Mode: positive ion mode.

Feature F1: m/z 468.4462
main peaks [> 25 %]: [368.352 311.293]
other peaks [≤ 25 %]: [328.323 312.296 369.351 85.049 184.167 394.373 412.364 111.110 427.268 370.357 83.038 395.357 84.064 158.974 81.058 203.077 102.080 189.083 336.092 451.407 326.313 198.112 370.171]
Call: [M+H]+ of C29H57NO3; a weak lead is CCCCCCCCCCCCCCCCCC(=O)OCCN1C(C)(C)CC(O)CC1(C)C or something close to it. Likely class: Fatty Acyls. A better scan would help confirm this. Confidence 0.67. tR 6.2 min.
Ranked candidates for C29H57NO3 [M+H]+: CCCCCCCCCCCCCCCCCC(=O)OCCN1C(C)(C)CC(O)CC1(C)C: 67%; not listed: 33%
Fragment ions: 311.293 = C20H39O2+; 328.323 = C20H42NO2+; 368.352 = C23H46NO2+; 369.351 = C27H45+

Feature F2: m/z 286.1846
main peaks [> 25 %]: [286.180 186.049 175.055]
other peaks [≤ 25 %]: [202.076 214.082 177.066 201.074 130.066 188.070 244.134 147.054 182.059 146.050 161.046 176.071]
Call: Reads as calcium adduct ion (CaC17H28N+). A better scan would help confirm this. Confidence 0.71. tR 6.2 min.

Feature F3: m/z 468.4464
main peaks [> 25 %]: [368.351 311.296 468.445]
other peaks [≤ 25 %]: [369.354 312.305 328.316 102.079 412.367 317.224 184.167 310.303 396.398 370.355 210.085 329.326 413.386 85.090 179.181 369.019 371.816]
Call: [M+H]+ of C29H57NO3; a weak lead is CCCCCCCCCCCCCCCCCC(=O)OCCN1C(C)(C)CC(O)CC1(C)C or something close to it. A better scan would help confirm this. Confidence 0.63. tR 6.2 min.
Ranked candidates for C29H57NO3 [M+H]+: CCCCCCCCCCCCCCCCCC(=O)OCCN1C(C)(C)CC(O)CC1(C)C: 63%; not listed: 37%
Fragment ions: 311.296 = C20H39O2+; 368.351 = C23H46NO2+; 468.445 = precursor

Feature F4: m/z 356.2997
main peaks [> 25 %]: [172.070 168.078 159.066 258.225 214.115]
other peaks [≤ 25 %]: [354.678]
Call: Tentative composition C24H38NO+. A better scan would help confirm this. tR 6.3 min.

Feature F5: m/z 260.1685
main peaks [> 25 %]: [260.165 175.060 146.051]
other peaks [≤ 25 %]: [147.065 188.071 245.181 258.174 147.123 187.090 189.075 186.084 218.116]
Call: Reads as calcium adduct ion (CaC15H26N+). A better scan would help confirm this. Confidence 0.67. tR 6.6 min.

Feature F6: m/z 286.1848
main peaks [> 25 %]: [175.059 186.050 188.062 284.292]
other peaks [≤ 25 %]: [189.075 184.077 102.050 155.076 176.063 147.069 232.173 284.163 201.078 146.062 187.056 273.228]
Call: Reads as calcium adduct ion (CaC17H28N+). A better scan would help confirm this. Confidence 0.63. tR 6.6 min.

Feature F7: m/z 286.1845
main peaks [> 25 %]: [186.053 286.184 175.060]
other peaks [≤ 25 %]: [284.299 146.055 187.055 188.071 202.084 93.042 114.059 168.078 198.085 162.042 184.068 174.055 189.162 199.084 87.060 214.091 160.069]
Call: Reads as calcium adduct ion (CaC15H29NNa+). A better scan would help confirm this. Confidence 0.64. tR 6.6 min.

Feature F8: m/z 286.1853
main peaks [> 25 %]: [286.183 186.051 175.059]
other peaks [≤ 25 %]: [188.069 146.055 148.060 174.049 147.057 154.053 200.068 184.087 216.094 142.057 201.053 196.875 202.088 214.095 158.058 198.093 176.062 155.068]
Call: Reads as calcium adduct ion (CaC15H29NNa+). A better scan would help confirm this. Confidence 0.70. tR 6.6 min.

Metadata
Sample origin: Pseudomonas aeruginosa
Mass spectrometer: microTOF LC
Study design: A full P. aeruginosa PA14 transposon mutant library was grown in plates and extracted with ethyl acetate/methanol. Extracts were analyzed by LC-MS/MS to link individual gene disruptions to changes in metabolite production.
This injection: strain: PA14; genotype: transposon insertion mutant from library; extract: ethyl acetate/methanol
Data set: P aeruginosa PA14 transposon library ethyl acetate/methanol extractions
